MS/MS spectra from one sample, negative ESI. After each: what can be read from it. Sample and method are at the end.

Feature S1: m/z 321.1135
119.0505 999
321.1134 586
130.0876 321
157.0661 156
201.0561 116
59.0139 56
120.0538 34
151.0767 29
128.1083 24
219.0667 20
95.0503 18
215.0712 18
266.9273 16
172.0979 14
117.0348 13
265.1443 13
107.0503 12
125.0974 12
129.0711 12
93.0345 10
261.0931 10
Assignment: [M-H]- of C20H18O4; a weak lead is Isobavachromene, CC1(C)C=Cc2c(ccc(C(=O)C=Cc3ccc(O)cc3)c2O)O1 or something close to it. Estimated probability 0.64. CE 27.5.
Peak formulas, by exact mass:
- 59.0139 = C2H3O2-
- 119.0505 = C8H7O-
- 157.0661 = C11H9O- (C9H8O3 lost)
- 201.0561 = C12H9O3- (C8H8O lost)
- 321.1134 = C20H17O4- precursor
Chance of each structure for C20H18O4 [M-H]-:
- Isobavachromene, CC1(C)C=Cc2c(ccc(C(=O)C=Cc3ccc(O)cc3)c2O)O1: 0.14
- CC1(C)C=Cc2cc(C(=O)C=Cc3ccc(O)cc3)c(O)cc2O1: 0.06
- other: 0.80

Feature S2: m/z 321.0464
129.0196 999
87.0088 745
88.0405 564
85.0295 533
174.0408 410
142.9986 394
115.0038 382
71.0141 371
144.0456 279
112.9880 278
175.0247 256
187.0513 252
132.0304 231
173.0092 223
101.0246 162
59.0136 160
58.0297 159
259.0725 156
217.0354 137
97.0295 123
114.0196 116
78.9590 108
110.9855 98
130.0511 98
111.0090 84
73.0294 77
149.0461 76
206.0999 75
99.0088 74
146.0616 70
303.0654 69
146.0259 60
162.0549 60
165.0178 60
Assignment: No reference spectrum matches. Formula: undetermined. By mass alone: 174.0408 C6H8NO5-, 173.0092 C6H5O6-, 149.0461 C5H9O5-, 142.9986 C5H3O5-, 130.0511 C5H8NO3-, 129.0196 C5H5O4-, 115.0038 C4H3O4-, 114.0196 C4H4NO3-, 111.0090 C5H3O3-, 101.0246 C4H5O3-, 99.0088 C4H3O3-, 97.0295 C5H5O2-, 88.0405 C3H6NO2-, 87.0088 C3H3O3-, 85.0295 C4H5O2-, 73.0294 C3H5O2-, 71.0141 C3H3O2-, 59.0136 C2H3O2-, 58.0297 C2H4NO-. CE 27.5.

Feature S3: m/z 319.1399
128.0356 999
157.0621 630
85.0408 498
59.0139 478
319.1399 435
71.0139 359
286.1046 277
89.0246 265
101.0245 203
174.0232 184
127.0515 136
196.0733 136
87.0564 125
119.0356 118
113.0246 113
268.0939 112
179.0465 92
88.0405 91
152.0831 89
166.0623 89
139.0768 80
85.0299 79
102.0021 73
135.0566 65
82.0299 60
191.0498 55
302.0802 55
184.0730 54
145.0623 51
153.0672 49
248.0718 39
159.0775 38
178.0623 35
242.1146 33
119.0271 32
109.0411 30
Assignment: Ion C14H23O8-, likely [M-H]- of C14H24O8; structure open. Some main peaks are unassigned, so the spectrum may be mixed. CE 27.5.

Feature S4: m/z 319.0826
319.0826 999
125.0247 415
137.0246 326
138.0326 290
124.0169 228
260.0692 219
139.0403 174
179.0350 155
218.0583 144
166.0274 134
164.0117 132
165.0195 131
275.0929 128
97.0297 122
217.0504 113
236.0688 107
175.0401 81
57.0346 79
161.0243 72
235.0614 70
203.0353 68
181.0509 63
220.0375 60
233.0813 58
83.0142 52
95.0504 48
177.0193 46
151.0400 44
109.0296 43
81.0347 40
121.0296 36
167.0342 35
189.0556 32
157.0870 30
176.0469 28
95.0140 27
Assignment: [M-H]- of C16H16O7; a weak lead is COc1cc(C2Oc3cc(O)cc(O)c3CC2O)cc(O)c1O or something close to it. Estimated probability 0.52. CE 27.5.
Peak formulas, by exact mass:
- 57.0346 = C3H5O-
- 81.0347 = C5H5O-
- 83.0142 = C4H3O2-
- 95.0140 = C5H3O2-
- 95.0504 = C6H7O-
- 97.0297 = C5H5O2-
- 109.0296 = C6H5O2-
- 121.0296 = C7H5O2- (C9H10O5 lost)
- 124.0169 = C6H4O3-•
- 125.0247 = C6H5O3- (C10H10O4 lost)
- 137.0246 = C7H5O3- (C9H10O4 lost)
- 138.0326 = C7H6O3-•
- 139.0403 = C7H7O3- (C9H8O4 lost)
- 151.0400 = C8H7O3- (C8H8O4 lost)
- 161.0243 = C9H5O3- (C7H10O4 lost)
- 165.0195 = C8H5O4- (C8H10O3 lost)
- 166.0274 = C8H6O4-•
- 175.0401 = C10H7O3- (C6H8O4 lost)
- 177.0193 = C9H5O4- (C7H10O3 lost)
- 179.0350 = C9H7O4- (C7H8O3 lost)
- 181.0509 = C9H9O4- (C7H6O3 lost)
- 189.0556 = C11H9O3- (C5H6O4 lost)
- 203.0353 = C11H7O4- (C5H8O3 lost)
- 217.0504 = C12H9O4- (C4H6O3 lost)
- 218.0583 = C12H10O4-•
- 220.0375 = C11H8O5-•
- 235.0614 = C12H11O5- (C4H4O2 lost)
- 236.0688 = C12H12O5-•
- 260.0692 = C14H12O5-•
- 275.0929 = C15H15O5- (CO2 lost)
- 319.0826 = C16H15O7- precursor
Chance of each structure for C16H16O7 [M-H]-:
- 4'-Methyl-epigallocatechin, COc1c(O)cc(C2Oc3cc(O)cc(O)c3CC2O)cc1O: 0.14
- COc1cc(C2Oc3cc(O)cc(O)c3CC2O)cc(O)c1O: 0.11
- COc1cc(CC(O)=Cc2c(O)cc(O)cc2O)cc(O)c1O: 0.03
- other: 0.72

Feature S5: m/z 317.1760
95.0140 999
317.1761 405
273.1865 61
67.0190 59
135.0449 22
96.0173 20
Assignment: Ion C19H25O4-, likely [M-H]- of C19H26O4; structure open. Estimated probability 0.90. CE 27.5.
Peak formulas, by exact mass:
- 67.0190 = C4H3O-
- 95.0140 = C5H3O2-
- 273.1865 = C18H25O2- (CO2 lost)
- 317.1761 = C19H25O4- precursor
Chance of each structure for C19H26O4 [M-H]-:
- 19-hydroxycarlactone, CC1=CC(OC=C(C=CC2=C(C)CCCC2(C)C)CO)OC1=O: 0.14
- other: 0.86

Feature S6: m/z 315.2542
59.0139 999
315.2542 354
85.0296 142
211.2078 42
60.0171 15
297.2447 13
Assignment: [M-H]- of C18H36O4; a weak lead is 3,5-dihydroxyoctadecanoic acid, CCCCCCCCCCCCCC(O)CC(O)CC(=O)O or something close to it. Likely class: Fatty Acyls. Estimated probability 0.56. CE 27.5.
Peak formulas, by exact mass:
- 59.0139 = C2H3O2-
- 85.0296 = C4H5O2-
- 211.2078 = C14H27O- (C4H8O3 lost)
- 315.2542 = C18H35O4- precursor
Chance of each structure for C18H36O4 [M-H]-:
- 3,5-dihydroxyoctadecanoic acid, CCCCCCCCCCCCCC(O)CC(O)CC(=O)O: 0.56
- other: 0.44

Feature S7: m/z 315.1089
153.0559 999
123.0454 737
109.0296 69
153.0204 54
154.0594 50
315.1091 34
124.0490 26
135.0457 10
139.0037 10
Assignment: [M-H]- of C14H20O8; a weak lead is Cimidahurinine, OCCc1ccc(O)c(OC2OC(CO)C(O)C(O)C2O)c1 or something close to it. Likely class: Organooxygen compounds. Estimated probability 0.51. CE 27.5.
Peak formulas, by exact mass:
- 109.0296 = C6H5O2-
- 123.0454 = C7H7O2- (C7H12O6 lost)
- 153.0204 = C7H5O4- (C7H14O4 lost)
- 153.0559 = C8H9O3- (C6H10O5 lost)
- 315.1091 = C14H19O8- precursor
Chance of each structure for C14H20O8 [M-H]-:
- 2-Hydroxy-4-(2-hydroxyethyl)phenyl-beta-D-glucopyranoside, OCCc1ccc(OC2OC(CO)C(O)C(O)C2O)c(O)c1: 0.10
- Cimidahurinine, OCCc1ccc(O)c(OC2OC(CO)C(O)C(O)C2O)c1: 0.05
- other: 0.85

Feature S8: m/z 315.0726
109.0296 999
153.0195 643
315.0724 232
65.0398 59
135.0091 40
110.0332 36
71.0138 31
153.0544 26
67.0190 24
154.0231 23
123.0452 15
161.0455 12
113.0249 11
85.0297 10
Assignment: [M-H]- of C13H16O9; a weak lead is 2,3-dihydroxybenzoic acid 3-O-glucoside, O=C(O)c1cccc(OC2OC(CO)C(O)C(O)C2O)c1O or something close to it. Estimated probability 0.51. CE 27.5.
Peak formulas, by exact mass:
- 65.0398 = C5H5-
- 109.0296 = C6H5O2-
- 153.0195 = C7H5O4- (C6H10O5 lost)
- 315.0724 = C13H15O9- precursor
Chance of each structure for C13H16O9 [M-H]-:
- 2,3-dihydroxybenzoic acid 3-O-glucoside, O=C(O)c1cccc(OC2OC(CO)C(O)C(O)C2O)c1O: 0.18
- Protocatechuic acid 3-glucoside, O=C(O)c1ccc(O)c(OC2OC(CO)C(O)C(O)C2O)c1: 0.09
- Protocatechuic acid 4-O-beta-glucoside, O=C(O)c1ccc(OC2OC(CO)C(O)C(O)C2O)c(O)c1: 0.06
- other: 0.67

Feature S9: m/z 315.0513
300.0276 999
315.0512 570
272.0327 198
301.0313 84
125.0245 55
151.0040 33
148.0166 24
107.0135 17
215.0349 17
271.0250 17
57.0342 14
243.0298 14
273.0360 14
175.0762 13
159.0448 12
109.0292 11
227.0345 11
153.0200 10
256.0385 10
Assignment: Likely Isorhamnetin, COc1cc(-c2oc3cc(O)cc(O)c3c(=O)c2O)ccc1O or a close isomer (C16H12O7, [M-H]-). Estimated probability 0.79. CE 27.5.
Peak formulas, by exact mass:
- 125.0245 = C6H5O3- (C10H6O4 lost)
- 272.0327 = C14H8O6-•
- 300.0276 = C15H8O7-•
- 315.0512 = C16H11O7- precursor
Chance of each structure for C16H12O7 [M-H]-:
- Isorhamnetin, COc1cc(-c2oc3cc(O)cc(O)c3c(=O)c2O)ccc1O: 0.35
- Tamarixetin, COc1ccc(-c2oc3cc(O)cc(O)c3c(=O)c2O)cc1O: 0.14
- 3-O-methylquercetin, COc1c(-c2ccc(O)c(O)c2)oc2cc(O)cc(O)c2c1=O: 0.03
- other: 0.48

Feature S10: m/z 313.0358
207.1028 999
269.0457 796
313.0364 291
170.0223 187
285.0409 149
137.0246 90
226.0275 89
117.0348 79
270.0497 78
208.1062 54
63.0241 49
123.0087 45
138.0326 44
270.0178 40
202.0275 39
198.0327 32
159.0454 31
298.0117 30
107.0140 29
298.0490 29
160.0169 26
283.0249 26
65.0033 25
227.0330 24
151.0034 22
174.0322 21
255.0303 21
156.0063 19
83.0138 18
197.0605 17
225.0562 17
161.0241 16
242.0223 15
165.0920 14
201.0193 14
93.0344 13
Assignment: Ion C16H9O7-, likely [M-H]- of C16H10O7; structure open. CE 27.5.

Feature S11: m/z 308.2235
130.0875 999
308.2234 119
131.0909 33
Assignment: Ion C18H30NO3-, likely [M-H]- of C18H31NO3; structure open. Estimated probability 0.86. CE 27.5.
Peak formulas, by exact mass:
- 130.0875 = C6H12NO2- (C12H18O lost)
- 308.2234 = C18H30NO3- precursor

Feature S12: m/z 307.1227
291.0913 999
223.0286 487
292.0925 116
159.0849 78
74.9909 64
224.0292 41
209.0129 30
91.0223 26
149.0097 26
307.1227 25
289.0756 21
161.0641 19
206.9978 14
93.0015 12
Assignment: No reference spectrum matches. Formula candidates: C13H23O6S- (score 0.73, explains 82%). The first would be C13H24O6S as [M-H]-. Under C13H23O6S-: assigned ions: 291.0913 C12H19O6S-, 223.0286 C7H11O6S-, 159.0849 C8H15OS-, 74.9909 C2H3OS-. CE 27.5.

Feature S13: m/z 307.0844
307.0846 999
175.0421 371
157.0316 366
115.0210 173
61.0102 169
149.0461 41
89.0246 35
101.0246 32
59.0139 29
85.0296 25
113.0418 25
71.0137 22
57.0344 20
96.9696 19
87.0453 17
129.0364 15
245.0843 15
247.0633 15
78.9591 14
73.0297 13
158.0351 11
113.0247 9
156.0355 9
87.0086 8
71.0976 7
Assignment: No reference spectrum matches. Formula: undetermined. Losses from the precursor: C5H8O4 to 175.0421. By mass alone: 149.0461 C5H9O5-, 101.0246 C4H5O3-, 89.0246 C3H5O3-, 85.0296 C4H5O2-, 71.0137 C3H3O2-, 59.0139 C2H3O2-, 57.0344 C3H5O-. CE 27.5.

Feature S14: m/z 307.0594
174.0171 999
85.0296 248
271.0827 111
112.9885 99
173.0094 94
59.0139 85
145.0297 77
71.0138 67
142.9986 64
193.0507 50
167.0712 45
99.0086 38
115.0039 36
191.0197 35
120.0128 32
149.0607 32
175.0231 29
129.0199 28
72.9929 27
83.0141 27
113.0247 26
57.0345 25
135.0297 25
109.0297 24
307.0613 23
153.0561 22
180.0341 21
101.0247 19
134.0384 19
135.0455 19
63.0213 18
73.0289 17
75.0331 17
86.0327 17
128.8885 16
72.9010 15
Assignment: Ion C12H16ClO7-, likely [M+Cl]- of C12H16O7; structure open. Estimated probability 0.73. CE 27.5.
Peak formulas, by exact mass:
- 59.0139 = C2H3O2-
- 71.0138 = C3H3O2-
- 85.0296 = C4H5O2-
- 112.9885 = C4HO4- (C8H15ClO3 lost)
- 142.9986 = C5H3O5- (C7H13ClO2 lost)
- 145.0297 = C9H5O2- (C3H11ClO5 lost)
- 167.0712 = C9H11O3- (C3H5ClO4 lost)
- 173.0094 = C6H5O6- (C6H11ClO lost)
- 174.0171 = C6H6O6-•
- 193.0507 = C10H9O4- (C2H7ClO3 lost)
- 271.0827 = C12H15O7- (HCl lost)
- 307.0613 = C12H16ClO7- precursor

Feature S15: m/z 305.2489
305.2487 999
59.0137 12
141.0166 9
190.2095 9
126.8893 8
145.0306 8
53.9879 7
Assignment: A weak lead: FA 20:3, C20H34O2, [M-H]-. CE 27.5.

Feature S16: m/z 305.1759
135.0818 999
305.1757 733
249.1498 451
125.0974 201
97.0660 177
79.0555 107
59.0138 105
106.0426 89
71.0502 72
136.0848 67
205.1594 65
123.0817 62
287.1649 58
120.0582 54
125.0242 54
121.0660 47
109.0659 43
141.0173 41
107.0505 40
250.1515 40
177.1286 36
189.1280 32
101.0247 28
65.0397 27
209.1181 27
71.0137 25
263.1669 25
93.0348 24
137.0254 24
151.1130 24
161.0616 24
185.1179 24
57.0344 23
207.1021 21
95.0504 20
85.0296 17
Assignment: A weak lead: FA 18:5;O2, C18H26O4, [M-H]-. Estimated probability 0.51. CE 27.5.
Peak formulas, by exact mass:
- 59.0138 = C2H3O2-
- 71.0502 = C4H7O-
- 79.0555 = C6H7-
- 97.0660 = C6H9O-
- 107.0505 = C7H7O- (C11H18O3 lost)
- 109.0659 = C7H9O- (C11H16O3 lost)
- 121.0660 = C8H9O- (C10H16O3 lost)
- 123.0817 = C8H11O- (C10H14O3 lost)
- 125.0242 = C6H5O3- (C12H20O lost)
- 125.0974 = C8H13O- (C10H12O3 lost)
- 135.0818 = C9H11O- (C9H14O3 lost)
- 205.1594 = C14H21O- (C4H4O3 lost)
- 249.1498 = C15H21O3- (C3H4O lost)
- 287.1649 = C18H23O3- (H2O lost)
- 305.1757 = C18H25O4- precursor

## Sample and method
Species named by the depositors: Rhynchosia volubilis
Acquired on: Q Exactive
Dataset: Reference metabolome of Rhynchosia volubilis, several tissues, redundant spectra removed
